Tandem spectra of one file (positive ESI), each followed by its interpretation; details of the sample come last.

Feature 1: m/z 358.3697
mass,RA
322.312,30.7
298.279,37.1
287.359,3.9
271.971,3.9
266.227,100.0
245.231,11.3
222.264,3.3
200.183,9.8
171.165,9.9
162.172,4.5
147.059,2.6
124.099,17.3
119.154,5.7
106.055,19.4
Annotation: Tentative composition C22H48NO2+. It comes off at 22.8 min.

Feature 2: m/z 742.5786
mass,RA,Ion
724.564,41.2,
699.577,8.3,
683.593,16.3,
601.568,6.3,
406.272,22.6,
404.282,100.0,C24H38NO4+
390.291,61.5,
379.300,11.8,C20H44O4P+
378.251,44.7,
376.330,9.8,
365.324,17.2,
364.263,29.5,C18H39NO4P+
353.329,15.6,
339.274,24.3,
Annotation: Tentative composition C42H81NO7P+. A better scan would help confirm this. It comes off at 22.7 min.

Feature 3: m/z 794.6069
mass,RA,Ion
794.607,10.7,C44H86NNaO7P+ (precursor)
735.534,100.0,C41H77NaO7P+
653.553,44.6,
652.538,5.8,
611.540,38.1,C39H72NaO3+
589.559,57.9,
184.074,60.3,
164.009,8.5,C2H8NNaO4P+
146.983,86.8,C2H5NaO4P+
120.967,5.5,
111.117,13.4,C8H15+
109.102,5.8,C8H13+
97.102,20.6,C7H13+
95.086,9.5,C7H11+
Annotation: A weak lead: PC O-36:2, C44H86NO7P, [M+Na]+. It comes off at 21.9 min.

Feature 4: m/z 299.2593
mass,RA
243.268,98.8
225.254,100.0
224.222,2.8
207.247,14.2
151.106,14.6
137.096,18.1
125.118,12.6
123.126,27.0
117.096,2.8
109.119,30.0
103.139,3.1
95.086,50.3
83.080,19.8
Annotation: Tentative composition C18H35O3+. Some main peaks are unassigned, so the spectrum may be mixed. It comes off at 22.9 min.

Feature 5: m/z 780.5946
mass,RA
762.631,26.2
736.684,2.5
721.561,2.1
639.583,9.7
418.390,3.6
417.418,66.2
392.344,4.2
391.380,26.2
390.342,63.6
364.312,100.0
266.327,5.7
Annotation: Tentative composition C45H83NO7P+. It comes off at 22.7 min.

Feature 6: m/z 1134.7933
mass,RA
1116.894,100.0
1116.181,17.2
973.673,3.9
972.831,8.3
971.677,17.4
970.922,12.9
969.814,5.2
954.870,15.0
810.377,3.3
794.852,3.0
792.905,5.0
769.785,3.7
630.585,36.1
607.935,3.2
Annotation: Tentative composition C60H112NO18+. A better scan would help confirm this. It comes off at 22.9 min.

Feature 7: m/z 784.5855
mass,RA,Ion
784.586,9.7,C42H84NNaO8P+ (precursor)
725.513,22.0,C39H75NaO8P+
601.520,51.8,C37H70NaO4+
579.538,44.1,
441.240,4.4,C21H39NaO6P+
184.074,7.7,
146.983,100.0,C2H5NaO4P+
Annotation: Tentative composition C42H84NNaO8P+. Likely class: Glycerophospholipids. It comes off at 22.2 min.

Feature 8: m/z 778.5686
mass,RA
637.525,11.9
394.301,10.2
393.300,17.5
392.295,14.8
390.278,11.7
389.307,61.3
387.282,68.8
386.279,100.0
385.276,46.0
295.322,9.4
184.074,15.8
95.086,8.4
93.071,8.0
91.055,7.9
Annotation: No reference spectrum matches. Formula: undetermined. Small ions: 95.086 C7H11+, 93.071 C7H9+, 91.055 C7H7+. It comes off at 21.7 min.

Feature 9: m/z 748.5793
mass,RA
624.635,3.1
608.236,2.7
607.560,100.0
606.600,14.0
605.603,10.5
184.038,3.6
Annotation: Tentative composition C41H81NO8P+. The selected precursor is its M+2 isotope peak. It comes off at 22.5 min.

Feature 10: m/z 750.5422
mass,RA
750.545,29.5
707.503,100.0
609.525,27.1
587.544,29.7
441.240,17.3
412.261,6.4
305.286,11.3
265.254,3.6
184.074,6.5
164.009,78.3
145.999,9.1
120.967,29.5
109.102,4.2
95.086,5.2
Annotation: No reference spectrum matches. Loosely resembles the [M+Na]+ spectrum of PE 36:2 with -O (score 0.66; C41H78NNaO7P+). Formula: undetermined. Small ions: 95.086 C7H11+. It comes off at 22.1 min.

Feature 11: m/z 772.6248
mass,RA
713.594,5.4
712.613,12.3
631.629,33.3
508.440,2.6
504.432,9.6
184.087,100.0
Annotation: Likely the lipid PC O-36:2 (C44H86NO7P, [M+H]+). A better scan would help confirm this. It comes off at 23.0 min.

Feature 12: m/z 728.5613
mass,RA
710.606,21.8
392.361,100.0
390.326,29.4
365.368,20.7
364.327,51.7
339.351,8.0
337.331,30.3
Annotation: Tentative composition C41H79NO7P+. A better scan would help confirm this. It comes off at 22.3 min.

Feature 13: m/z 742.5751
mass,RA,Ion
742.577,30.3,C40H82NNaO7P+ (precursor)
683.503,100.0,C37H73NaO7P+
559.509,9.6,
537.527,33.8,C35H69O3+
146.983,19.8,C2H5NaO4P+
Annotation: Likely formula C40H82NO7P ([M+Na]+, ion C40H82NNaO7P+). Likely class: Glycerophospholipids. It comes off at 21.7 min.

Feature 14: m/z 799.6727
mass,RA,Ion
782.651,12.7,
781.623,6.3,
741.493,5.8,
740.534,12.2,
739.505,2.6,
659.637,5.3,C44H83O3+
184.994,11.9,
184.009,100.0,
Annotation: Likely formula C46H91N2O6P ([M+H]+, ion C46H92N2O6P+). A better scan would help confirm this. It comes off at 22.9 min.

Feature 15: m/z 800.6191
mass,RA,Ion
757.545,67.9,
756.586,16.0,
755.837,2.0,
677.618,7.6,
659.578,8.2,C39H80O5P+
535.248,2.0,
386.257,6.1,
184.032,100.0,
Annotation: A weak lead: PE 40:2, C45H86NO8P, [M+H]+. It comes off at 21.8 min.

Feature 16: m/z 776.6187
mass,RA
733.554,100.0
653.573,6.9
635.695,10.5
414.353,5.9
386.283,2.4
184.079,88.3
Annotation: Tentative composition C43H87NO8P+. It comes off at 22.6 min.

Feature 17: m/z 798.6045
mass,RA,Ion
798.614,6.5,C45H85NO8P+ (precursor)
739.557,35.9,C42H78NO7P+•
738.662,9.2,
658.154,100.0,
657.538,86.7,C41H71NO5+•
615.610,5.4,C42H79O2+
184.026,5.5,
Annotation: The ion is C45H85NO8P+. Likely class: Glycerophospholipids. A better scan would help confirm this. It comes off at 22.8 min.

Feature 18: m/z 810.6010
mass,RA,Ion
810.603,10.9,C44H86NNaO8P+ (precursor)
751.529,25.3,C41H77NaO8P+
627.536,67.0,
605.554,44.8,C39H73O4+
467.256,3.4,
184.074,2.7,
146.983,100.0,C2H5NaO4P+
Annotation: The ion is C44H86NNaO8P+. A better scan would help confirm this. It comes off at 22.2 min.

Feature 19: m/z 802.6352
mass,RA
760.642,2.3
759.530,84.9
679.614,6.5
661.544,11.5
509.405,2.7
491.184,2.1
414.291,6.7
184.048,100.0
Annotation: Tentative composition C45H89NO8P+. A better scan would help confirm this. Some main peaks are unassigned, so the spectrum may be mixed. It comes off at 23.0 min.

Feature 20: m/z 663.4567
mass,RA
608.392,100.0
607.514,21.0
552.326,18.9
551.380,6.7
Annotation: The ion is C42H64O4P+. A better scan would help confirm this. Some main peaks are unassigned, so the spectrum may be mixed. It comes off at 21.5 min.

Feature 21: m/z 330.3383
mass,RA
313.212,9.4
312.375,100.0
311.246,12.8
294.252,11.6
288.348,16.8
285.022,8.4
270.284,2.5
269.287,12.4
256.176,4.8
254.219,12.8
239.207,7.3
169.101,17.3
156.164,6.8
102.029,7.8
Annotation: Tentative composition C20H44NO2+. Some main peaks are unassigned, so the spectrum may be mixed. It comes off at 22.7 min.

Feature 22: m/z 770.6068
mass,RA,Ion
770.608,26.3,C42H86NNaO7P+ (precursor)
712.538,4.1,
711.534,100.0,C39H77NaO7P+
587.541,11.9,
565.559,38.1,C37H73O3+
146.983,25.9,C2H5NaO4P+
Annotation: Likely formula C42H86NO7P ([M+Na]+, ion C42H86NNaO7P+). It comes off at 23.0 min.

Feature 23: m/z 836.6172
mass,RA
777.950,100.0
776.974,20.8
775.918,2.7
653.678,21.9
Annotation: Tentative composition C46H88NNaO8P+. A better scan would help confirm this. Some main peaks are unassigned, so the spectrum may be mixed. It comes off at 22.4 min.

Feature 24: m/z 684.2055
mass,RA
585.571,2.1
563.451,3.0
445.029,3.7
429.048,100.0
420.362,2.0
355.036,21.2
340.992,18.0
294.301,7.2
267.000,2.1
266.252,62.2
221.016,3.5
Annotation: Likely siloxane background ion. A better scan would help confirm this. It comes off at 22.0 min.

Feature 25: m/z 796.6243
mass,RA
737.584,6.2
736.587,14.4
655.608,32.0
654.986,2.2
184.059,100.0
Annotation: Tentative composition C46H87NO7P+. A better scan would help confirm this. It comes off at 22.0 min.

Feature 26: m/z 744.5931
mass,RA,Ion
685.544,4.0,
684.562,10.1,
603.553,100.0,
504.341,4.8,
184.040,66.9,C11H6NO2+
Annotation: Tentative composition C42H83NO7P+. Likely class: Glycerophospholipids. A better scan would help confirm this. It comes off at 21.8 min.

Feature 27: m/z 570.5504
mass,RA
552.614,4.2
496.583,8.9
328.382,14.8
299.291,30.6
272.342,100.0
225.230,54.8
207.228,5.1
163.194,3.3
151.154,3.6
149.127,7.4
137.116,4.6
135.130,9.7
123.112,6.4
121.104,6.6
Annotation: Tentative composition C35H72NO4+. A better scan would help confirm this. Some main peaks are unassigned, so the spectrum may be mixed. It comes off at 22.8 min.

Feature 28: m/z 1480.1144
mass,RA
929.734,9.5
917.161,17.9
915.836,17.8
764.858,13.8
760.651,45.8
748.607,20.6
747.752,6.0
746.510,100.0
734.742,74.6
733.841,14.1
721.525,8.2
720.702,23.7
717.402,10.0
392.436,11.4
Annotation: Tentative composition C84H157N2O14P2+. Another ion of the same compound would help confirm this. Some main peaks are unassigned, so the spectrum may be mixed. It comes off at 22.1 min.

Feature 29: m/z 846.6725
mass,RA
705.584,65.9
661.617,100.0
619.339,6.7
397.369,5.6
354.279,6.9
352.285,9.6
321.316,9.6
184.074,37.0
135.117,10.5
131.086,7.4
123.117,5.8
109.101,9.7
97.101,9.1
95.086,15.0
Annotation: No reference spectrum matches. Formula: undetermined. Small ions: 123.117 C9H15+, 109.101 C8H13+, 97.101 C7H13+, 95.086 C7H11+. It comes off at 22.4 min.

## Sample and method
Organism: Homo sapiens
Mass spectrometer: LTQ Orbitrap Velos
Study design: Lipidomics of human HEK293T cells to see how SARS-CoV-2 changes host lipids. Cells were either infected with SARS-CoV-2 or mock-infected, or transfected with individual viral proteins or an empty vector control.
Treatment: viral protein orf7a plasmid
Material: cells
Strain: HEK293T
Time: 48 h
Study: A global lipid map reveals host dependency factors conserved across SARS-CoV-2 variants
